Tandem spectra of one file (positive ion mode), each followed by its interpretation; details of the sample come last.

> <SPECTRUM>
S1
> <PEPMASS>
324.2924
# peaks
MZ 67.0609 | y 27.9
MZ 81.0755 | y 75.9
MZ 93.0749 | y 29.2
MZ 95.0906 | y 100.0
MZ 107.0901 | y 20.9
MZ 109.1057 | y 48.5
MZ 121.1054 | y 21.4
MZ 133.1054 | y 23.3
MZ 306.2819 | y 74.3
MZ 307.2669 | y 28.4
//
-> Ion formula C20H38NO2+; adduct and structure open. This scan alone may not settle the call. Much of the strong signal is not assigned to this ion. Observed at 7.3 min.

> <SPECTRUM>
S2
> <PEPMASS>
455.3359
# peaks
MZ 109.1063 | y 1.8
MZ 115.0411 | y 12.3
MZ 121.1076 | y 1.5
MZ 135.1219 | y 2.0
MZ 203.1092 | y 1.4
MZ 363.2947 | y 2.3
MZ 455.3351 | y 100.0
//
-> Ion formula C24H48NaO6+; adduct and structure open. This scan alone may not settle the call. Observed at 7.3 min.

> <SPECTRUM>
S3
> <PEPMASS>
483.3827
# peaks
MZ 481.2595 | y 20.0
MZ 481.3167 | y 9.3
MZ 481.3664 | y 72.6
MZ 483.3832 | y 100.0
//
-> Tentative composition C30H52NaO3+. Observed at 8.0 min.

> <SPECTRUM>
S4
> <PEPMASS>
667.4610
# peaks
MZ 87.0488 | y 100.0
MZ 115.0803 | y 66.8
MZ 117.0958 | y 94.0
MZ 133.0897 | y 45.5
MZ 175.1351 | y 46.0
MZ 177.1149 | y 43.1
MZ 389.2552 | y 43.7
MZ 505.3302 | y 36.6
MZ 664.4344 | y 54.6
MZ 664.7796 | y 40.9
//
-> No confident formula. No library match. Observed at 9.2 min.

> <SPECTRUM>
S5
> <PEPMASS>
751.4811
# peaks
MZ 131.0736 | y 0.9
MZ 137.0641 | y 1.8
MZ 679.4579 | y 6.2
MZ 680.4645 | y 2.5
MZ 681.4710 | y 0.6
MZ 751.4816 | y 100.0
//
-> Tentative composition C36H72NaO14+. This ion alone may not settle the call. Observed at 6.3 min.

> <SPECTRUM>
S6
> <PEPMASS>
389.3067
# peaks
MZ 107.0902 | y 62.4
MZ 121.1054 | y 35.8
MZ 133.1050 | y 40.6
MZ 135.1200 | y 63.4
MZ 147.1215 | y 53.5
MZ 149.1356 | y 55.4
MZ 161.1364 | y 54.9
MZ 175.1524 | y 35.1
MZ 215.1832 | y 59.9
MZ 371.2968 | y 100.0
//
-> Ion formula C25H41O3+; adduct and structure open. This scan alone may not settle the call. Much of the strong signal is not assigned to this ion. Observed at 7.1 min.

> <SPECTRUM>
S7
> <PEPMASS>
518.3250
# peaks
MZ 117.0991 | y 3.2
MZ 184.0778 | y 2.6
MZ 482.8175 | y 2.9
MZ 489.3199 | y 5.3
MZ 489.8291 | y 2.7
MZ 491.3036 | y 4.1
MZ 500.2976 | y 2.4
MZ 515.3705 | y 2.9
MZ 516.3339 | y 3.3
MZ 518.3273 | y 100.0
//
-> Tentative composition C26H49NO7P+. This scan alone may not settle the call. Observed at 7.1 min.

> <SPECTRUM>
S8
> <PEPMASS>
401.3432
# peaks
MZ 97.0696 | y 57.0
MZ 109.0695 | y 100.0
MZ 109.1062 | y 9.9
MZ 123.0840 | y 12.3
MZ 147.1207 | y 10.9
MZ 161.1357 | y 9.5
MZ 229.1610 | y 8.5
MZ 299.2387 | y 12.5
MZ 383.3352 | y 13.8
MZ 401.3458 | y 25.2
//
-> Ion C27H45O2+, likely [M+H]+ of C27H44O2; structure open. Much of the strong signal is not assigned to this ion. Observed at 8.1 min.

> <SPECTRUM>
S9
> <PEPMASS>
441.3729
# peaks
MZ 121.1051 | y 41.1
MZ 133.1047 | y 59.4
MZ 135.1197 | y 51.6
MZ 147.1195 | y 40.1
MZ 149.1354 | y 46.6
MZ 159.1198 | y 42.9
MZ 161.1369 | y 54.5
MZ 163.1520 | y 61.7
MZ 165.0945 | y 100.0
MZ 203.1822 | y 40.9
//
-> Ion formula C30H49O2+; adduct and structure open. This scan alone may not settle the call. Much of the strong signal is not assigned to this ion. Observed at 7.5 min.

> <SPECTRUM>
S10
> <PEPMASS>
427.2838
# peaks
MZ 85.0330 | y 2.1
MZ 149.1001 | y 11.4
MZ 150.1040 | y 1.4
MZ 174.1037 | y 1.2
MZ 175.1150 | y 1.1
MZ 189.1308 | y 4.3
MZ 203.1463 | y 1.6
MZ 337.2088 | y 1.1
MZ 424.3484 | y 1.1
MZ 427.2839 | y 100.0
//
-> Tentative composition C25H40NaO4+. This ion alone may not settle the call. Observed at 6.7 min.

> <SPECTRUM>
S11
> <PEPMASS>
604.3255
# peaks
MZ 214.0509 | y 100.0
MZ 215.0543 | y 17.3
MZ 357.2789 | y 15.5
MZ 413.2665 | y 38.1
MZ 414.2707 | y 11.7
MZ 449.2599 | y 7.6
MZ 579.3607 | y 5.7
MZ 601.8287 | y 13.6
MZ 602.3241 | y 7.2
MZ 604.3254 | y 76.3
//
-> Tentative composition C34H47NNaO7+. Estimated probability 0.64. Observed at 6.3 min.
Annotated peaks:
- 214.0509: C12H8NO3+
- 413.2665: C24H38NaO4+
- 604.3254: C34H47NNaO7+ precursor
Possible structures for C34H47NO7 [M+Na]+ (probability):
- CC(CCC(=O)O)C1CCC2C3C(O)CC4CC(OC(=O)CC5C(=O)Nc6ccccc65)CCC4(C)C3CC(O)C12C (in silico) 0.23
- none of these 0.77

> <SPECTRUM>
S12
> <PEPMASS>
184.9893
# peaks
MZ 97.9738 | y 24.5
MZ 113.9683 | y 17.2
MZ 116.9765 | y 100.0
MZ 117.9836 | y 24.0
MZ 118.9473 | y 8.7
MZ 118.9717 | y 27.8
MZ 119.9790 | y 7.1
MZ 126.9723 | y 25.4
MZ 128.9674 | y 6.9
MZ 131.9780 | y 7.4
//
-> Likely inorganic or metal-containing ion. Estimated probability 0.80. Observed at 12.4 min.

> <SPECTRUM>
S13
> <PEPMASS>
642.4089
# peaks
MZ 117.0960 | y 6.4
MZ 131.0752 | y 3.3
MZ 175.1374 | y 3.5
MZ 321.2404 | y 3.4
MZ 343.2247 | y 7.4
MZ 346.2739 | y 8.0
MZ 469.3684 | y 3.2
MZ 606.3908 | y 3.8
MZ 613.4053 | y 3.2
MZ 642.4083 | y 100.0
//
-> Mass differences fit 2 H2O to 606.3908. No confident formula. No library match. Observed at 7.4 min.

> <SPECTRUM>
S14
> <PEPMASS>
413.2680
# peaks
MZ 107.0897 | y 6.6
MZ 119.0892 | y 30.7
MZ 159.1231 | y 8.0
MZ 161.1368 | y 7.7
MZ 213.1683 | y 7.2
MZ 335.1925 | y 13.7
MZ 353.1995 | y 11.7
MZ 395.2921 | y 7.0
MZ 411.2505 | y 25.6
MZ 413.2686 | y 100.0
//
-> Tentative composition C24H38NaO4+. Observed at 6.0 min.

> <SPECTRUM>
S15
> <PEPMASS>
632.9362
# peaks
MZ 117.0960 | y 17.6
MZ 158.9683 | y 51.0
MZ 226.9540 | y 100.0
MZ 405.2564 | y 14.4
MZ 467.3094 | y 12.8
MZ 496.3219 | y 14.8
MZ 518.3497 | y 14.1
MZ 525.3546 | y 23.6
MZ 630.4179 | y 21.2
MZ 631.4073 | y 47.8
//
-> Likely inorganic or metal-containing ion. This scan alone may not settle the call. Estimated probability 0.78. Observed at 11.8 min.

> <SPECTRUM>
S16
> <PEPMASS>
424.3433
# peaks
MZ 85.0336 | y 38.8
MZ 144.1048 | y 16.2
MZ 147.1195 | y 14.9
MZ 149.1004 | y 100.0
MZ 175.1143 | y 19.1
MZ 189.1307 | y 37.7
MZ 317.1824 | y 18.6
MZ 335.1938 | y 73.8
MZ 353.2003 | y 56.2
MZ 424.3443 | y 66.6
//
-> Tentative composition C25H46NO4+. This scan alone may not settle the call. Much of the strong signal is not assigned to this ion. Observed at 6.7 min.

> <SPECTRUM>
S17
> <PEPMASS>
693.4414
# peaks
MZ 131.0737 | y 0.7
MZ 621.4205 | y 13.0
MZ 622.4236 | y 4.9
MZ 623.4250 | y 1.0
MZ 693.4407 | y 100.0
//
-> Ion C33H66NaO13+, likely [M+Na]+ of C33H66O13; structure open. This ion alone may not settle the call. Estimated probability 0.87. Observed at 6.0 min.

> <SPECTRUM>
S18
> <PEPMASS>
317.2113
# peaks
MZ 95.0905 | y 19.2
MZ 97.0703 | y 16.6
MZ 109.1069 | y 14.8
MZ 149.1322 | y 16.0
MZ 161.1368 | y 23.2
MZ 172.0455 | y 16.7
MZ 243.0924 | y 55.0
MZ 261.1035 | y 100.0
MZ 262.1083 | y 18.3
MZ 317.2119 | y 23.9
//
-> Tentative composition C20H29O3+. This scan alone may not settle the call. Much of the strong signal is not assigned to this ion. Observed at 6.9 min.

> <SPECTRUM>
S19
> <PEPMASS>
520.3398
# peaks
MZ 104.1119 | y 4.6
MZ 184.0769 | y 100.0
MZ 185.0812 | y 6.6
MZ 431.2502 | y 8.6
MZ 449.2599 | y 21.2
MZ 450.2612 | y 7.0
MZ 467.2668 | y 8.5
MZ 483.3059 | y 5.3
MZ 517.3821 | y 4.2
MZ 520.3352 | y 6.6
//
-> Ion C26H51NO7P+, likely [M+H]+ of C26H50NO7P; structure open. This scan alone may not settle the call. Estimated probability 0.87. Observed at 6.4 min.
Annotated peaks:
- 184.0769: C12H10NO+

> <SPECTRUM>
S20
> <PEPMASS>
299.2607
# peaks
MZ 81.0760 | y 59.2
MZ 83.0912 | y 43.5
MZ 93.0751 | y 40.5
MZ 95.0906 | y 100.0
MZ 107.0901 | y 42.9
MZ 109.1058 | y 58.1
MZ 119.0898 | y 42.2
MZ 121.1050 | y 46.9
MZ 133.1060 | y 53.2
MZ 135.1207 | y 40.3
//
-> Ion formula C18H35O3+; adduct and structure open. This scan alone may not settle the call. Much of the strong signal is not assigned to this ion. Observed at 6.8 min.

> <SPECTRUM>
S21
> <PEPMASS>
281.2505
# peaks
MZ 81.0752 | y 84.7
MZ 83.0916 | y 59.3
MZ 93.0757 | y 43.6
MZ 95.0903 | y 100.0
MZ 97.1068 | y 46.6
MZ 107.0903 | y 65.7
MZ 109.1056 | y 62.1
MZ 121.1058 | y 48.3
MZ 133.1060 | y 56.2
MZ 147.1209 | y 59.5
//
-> Tentative composition C18H33O2+. This scan alone may not settle the call. Much of the strong signal is not assigned to this ion. Observed at 6.8 min.

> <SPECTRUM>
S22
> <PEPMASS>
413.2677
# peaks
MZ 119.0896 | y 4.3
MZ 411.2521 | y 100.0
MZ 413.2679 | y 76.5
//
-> Ion formula C24H38NaO4+; adduct and structure open. This scan alone may not settle the call. Observed at 5.9 min.

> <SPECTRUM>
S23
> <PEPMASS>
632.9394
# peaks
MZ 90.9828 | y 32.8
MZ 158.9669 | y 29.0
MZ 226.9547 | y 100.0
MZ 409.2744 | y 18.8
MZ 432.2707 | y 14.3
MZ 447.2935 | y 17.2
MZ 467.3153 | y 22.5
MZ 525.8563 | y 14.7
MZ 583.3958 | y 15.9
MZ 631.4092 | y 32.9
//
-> Likely inorganic or metal-containing ion. This scan alone may not settle the call. Estimated probability 0.69. Observed at 11.9 min.

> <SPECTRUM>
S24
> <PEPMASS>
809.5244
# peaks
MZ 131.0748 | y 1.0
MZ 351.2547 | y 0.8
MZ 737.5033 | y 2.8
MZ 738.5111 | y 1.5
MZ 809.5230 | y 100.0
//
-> Tentative composition C39H78NaO15+. This ion alone may not settle the call. Estimated probability 0.73. Observed at 6.6 min.

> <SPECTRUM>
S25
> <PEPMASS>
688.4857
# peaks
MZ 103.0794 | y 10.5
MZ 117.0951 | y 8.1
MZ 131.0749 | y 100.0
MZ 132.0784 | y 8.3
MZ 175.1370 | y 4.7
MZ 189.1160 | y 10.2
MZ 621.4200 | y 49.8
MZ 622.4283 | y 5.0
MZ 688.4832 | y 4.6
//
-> Ion formula C33H70NO13+; adduct and structure open. This scan alone may not settle the call. Estimated probability 0.92. Observed at 6.1 min.
Annotated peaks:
- 621.4200: C32H61O11+ (loss of CH9NO2)
- 688.4832: C33H70NO13+ precursor

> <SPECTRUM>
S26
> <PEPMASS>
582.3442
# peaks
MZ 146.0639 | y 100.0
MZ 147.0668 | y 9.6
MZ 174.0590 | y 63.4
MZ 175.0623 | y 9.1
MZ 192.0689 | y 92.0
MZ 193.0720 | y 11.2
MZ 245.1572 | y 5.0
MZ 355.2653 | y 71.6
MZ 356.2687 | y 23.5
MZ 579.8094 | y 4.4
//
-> Ion formula C34H48NO7+; adduct and structure open. This scan alone may not settle the call. Much of the strong signal is not assigned to this ion. Observed at 6.3 min.

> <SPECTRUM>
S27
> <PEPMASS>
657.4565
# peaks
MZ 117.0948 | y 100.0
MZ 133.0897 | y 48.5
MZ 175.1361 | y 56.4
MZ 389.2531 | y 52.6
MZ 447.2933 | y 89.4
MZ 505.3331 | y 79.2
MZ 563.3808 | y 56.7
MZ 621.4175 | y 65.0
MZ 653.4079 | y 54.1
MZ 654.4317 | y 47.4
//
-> Tentative composition C34H66NaO10+. The call may need more than this one scan. Much of the strong signal is not assigned to this ion. Observed at 9.5 min.

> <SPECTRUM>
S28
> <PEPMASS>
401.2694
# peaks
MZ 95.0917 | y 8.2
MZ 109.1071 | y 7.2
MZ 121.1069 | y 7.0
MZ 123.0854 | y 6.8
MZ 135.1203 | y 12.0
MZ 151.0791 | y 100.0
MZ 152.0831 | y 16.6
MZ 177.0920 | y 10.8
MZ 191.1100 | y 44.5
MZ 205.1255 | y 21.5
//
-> Tentative composition C25H37O4+. This scan alone may not settle the call. Much of the strong signal is not assigned to this ion. Observed at 7.2 min.

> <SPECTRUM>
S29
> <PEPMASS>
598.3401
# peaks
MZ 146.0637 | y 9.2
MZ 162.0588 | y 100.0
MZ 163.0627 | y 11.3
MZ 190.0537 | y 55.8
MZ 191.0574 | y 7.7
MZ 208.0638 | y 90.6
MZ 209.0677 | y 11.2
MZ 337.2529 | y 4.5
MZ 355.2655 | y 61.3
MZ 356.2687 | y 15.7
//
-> No confident formula. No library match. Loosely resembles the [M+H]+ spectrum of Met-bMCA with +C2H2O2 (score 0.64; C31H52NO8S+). Observed at 6.0 min.

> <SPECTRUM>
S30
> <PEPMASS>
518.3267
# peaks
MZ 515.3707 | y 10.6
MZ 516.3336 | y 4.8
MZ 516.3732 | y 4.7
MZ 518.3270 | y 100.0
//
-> Tentative composition C26H49NO7P+. This scan alone may not settle the call. Observed at 7.2 min.

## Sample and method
Organism or sample type: Mus musculus
Instrument: impact
Extract: 50% methanol
Time: day 21 post-infection
Treatment: Trypanosoma cruzi infection (CL+Luc)
Method: LC-MS C18 positive ESI, maXis Impact
Health: Chagas disease (infected)
Latitude and longitude as deposited: 32.84 N, 117.26 W
Material: feces
Infection phase: post
